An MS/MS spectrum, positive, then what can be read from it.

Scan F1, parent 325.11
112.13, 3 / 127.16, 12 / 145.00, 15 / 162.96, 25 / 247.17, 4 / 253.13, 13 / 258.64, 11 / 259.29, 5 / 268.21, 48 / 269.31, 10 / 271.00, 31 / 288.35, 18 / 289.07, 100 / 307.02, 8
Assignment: Tentative composition C12H21O10+. This spectrum alone may not be enough to confirm it. RT 6.6 min. CE 35.

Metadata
Species named by the depositors: Solanum melongena
Acquired on: LTQ-FT (Thermo Fisher Scientific)
This injection: cultivar: Senryounigou; tissue: flesh of fruit; organism: Solanum melongena
Dataset: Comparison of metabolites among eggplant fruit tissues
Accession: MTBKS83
